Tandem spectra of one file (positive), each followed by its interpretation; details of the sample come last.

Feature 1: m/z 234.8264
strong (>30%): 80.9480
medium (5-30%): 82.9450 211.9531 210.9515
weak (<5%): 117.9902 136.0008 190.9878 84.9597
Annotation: Reads as inorganic or metal-containing ion. RT = 21 s

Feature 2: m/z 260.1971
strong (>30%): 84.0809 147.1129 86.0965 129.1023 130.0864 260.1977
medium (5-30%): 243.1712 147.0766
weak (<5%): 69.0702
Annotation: [M+H]+ of C12H25N3O3; a weak lead is H-Lys-Leu-OH, CC(C)CC(NC(=O)C(N)CCCCN)C(=O)O or something close to it. Likely class: Carboxylic acids and derivatives. RT = 26 s.
Structure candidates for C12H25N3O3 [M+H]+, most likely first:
- H-Lys-Leu-OH, CC(C)CC(NC(=O)C(N)CCCCN)C(=O)O 56%
- Lysyl-Isoleucine, CCC(C)C(NC(=O)C(N)CCCCN)C(=O)O 4%
- not listed 40%
Annotated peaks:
- m/z 69.0702 C5H9+ (loss of C7H17N3O3)
- m/z 84.0809 C5H10N+ (loss of C7H16N2O3)
- m/z 86.0965 C5H12N+ (loss of C7H14N2O3)
- m/z 129.1023 C6H13N2O+ (loss of C6H13NO2)
- m/z 130.0864 C6H12NO2+ (loss of C6H14N2O)
- m/z 147.0766 C5H11N2O3+ (loss of C7H15N)
- m/z 147.1129 C6H15N2O2+ (loss of C6H11NO)
- m/z 243.1712 C12H23N2O3+ (loss of NH3)
- m/z 260.1977 precursor

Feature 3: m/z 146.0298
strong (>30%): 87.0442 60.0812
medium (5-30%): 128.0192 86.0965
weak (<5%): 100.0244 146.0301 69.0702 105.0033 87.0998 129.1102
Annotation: Reads as magnesium adduct ion (MgC3H8NO4+). A better scan would help confirm this. RT = 16 s

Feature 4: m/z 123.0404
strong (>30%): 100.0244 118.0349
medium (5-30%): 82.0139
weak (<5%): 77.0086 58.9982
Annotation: Reads as magnesium adduct ion (MgC4H7N2O+). RT = 18 s

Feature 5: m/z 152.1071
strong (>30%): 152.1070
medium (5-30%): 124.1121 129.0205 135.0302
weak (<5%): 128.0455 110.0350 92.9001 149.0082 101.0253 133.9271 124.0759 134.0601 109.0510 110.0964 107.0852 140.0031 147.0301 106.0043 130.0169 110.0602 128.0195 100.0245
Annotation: Ion formula C9H14NO+; adduct and structure open. RT = 26 s

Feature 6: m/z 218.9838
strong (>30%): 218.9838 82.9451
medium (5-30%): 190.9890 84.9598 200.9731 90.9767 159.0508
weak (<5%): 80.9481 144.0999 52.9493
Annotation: Reads as inorganic or metal-containing ion. RT = 19 s

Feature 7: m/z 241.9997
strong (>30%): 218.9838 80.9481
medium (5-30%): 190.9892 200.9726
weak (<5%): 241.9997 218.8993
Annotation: Reads as inorganic or metal-containing ion. RT = 17 s

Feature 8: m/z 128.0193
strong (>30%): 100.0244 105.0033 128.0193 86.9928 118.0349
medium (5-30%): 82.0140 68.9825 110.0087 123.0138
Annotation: Reads as magnesium adduct ion (MgC3H6NO3+). RT = 15 s

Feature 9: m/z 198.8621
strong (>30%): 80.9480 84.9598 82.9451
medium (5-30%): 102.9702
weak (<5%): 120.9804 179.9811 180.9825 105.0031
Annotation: Reads as inorganic or metal-containing ion. RT = 22 s

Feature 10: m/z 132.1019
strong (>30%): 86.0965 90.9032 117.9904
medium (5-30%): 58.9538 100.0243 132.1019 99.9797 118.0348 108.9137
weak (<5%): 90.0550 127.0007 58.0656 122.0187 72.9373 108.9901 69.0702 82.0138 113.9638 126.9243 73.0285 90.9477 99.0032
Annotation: Ion formula C6H14NO2+; adduct and structure open. Possibly formed in the source. Much of the strong signal is not assigned to this ion. RT = 22 s

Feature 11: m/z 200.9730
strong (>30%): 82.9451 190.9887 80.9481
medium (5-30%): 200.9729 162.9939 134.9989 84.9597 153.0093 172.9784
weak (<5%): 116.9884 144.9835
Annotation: Reads as inorganic or metal-containing ion. A better scan would help confirm this. RT = 15 s

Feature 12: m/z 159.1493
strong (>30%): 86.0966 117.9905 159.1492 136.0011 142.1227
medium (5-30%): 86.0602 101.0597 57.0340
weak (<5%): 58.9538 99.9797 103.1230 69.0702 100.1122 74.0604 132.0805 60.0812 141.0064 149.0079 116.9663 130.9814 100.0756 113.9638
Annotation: Ion C8H19N2O+, likely [M+H]+ of C8H18N2O; structure open. A better scan would help confirm this. RT = 25 s.
Structure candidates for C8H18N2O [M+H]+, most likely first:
- C3:0 Cadaverine, CCC(=O)NCCCCCN 28%
- CC(=O)CNCCCCCN (in silico) 4%
- N-(5-aminopentan-2-yl)propanamide, CCC(=O)NC(C)CCCN 3%
- not listed 65%
Annotated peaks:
- m/z 57.0340 C3H5O+ (loss of C5H14N2)
- m/z 86.0602 C4H8NO+ (loss of C4H11N)
- m/z 86.0966 C5H12N+ (loss of C3H7NO)
- m/z 103.1230 C5H15N2+ (loss of C3H4O)
- m/z 142.1227 C8H16NO+ (loss of NH3)
- m/z 159.1492 precursor

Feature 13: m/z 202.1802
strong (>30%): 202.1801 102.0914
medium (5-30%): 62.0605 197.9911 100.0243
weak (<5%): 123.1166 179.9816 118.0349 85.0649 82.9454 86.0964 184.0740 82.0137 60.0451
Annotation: [M+H]+ of C11H23NO2, probably 4-Hydroxy-1-(2-hydroxyethyl)-2,2,6,6-tetramethylpiperidine, CC1(C)CC(O)CC(C)(C)N1CCO. Likely class: Piperidines. RT = 22 s.
Structure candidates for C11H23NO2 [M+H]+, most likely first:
- 4-Hydroxy-1-(2-hydroxyethyl)-2,2,6,6-tetramethylpiperidine, CC1(C)CC(O)CC(C)(C)N1CCO 76%
- 1-(2-hydroxyethyl)-2,2,5,6-tetramethylpiperidin-4-ol, CC1C(O)CC(C)(C)N(CCO)C1C 4%
- 1-(2-hydroxyethyl)-2,2,5,5-tetramethylpiperidin-4-ol, CC1(C)CN(CCO)C(C)(C)CC1O 4%
- not listed 16%
Annotated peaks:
- m/z 62.0605 C2H8NO+ (loss of C9H16O)
- m/z 85.0649 C5H9O+ (loss of C6H15NO)
- m/z 86.0964 C5H12N+ (loss of C6H12O2)
- m/z 102.0914 C5H12NO+ (loss of C6H12O)
- m/z 123.1166 C9H15+ (loss of C2H9NO2)
- m/z 202.1801 precursor

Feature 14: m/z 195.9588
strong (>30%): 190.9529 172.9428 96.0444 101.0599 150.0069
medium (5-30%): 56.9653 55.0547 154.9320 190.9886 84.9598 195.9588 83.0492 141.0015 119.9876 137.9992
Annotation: Reads as inorganic or metal-containing ion. A better scan would help confirm this. RT = 25 s

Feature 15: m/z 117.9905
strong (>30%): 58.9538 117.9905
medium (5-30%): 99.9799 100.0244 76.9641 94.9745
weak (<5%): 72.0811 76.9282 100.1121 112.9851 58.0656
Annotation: Reads as magnesium adduct ion (MgC2H5NOCl+). RT = 18 s

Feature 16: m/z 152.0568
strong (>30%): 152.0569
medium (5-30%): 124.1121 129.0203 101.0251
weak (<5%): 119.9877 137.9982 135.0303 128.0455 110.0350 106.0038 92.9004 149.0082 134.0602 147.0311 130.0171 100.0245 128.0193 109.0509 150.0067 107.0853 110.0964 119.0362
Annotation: Ion formula C5H6N5O+; adduct and structure open. RT = 24 s

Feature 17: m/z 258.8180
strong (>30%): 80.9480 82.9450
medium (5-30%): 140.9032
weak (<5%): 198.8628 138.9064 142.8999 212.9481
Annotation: Reads as inorganic or metal-containing ion. RT = 21 s

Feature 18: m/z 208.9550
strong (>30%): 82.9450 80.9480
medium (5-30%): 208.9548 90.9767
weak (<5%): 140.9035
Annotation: Reads as inorganic or metal-containing ion. RT = 16 s

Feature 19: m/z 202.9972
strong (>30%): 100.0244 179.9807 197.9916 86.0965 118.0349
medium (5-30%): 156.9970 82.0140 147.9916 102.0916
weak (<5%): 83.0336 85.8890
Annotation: Reads as magnesium adduct ion (MgC4H7N2O4S+). RT = 27 s

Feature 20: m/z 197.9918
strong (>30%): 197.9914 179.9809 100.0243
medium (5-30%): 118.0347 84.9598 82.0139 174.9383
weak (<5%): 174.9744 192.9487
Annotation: Losses from the precursor: H2O to 179.9809, SO3 to 118.0347. No formula scored well. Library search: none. RT = 27 s

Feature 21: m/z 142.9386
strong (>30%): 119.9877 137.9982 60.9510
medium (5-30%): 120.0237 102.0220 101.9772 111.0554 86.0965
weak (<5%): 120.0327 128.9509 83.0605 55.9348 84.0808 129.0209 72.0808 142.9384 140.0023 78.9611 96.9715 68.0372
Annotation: No formula scored well. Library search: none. RT = 25 s

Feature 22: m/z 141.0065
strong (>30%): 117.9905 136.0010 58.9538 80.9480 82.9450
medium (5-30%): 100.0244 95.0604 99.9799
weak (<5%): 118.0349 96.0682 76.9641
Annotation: Reads as magnesium adduct ion (MgC4H6N2Cl+). RT = 18 s

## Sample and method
Source given for the study: environmental samples
Instrument: Q Exactive
Method: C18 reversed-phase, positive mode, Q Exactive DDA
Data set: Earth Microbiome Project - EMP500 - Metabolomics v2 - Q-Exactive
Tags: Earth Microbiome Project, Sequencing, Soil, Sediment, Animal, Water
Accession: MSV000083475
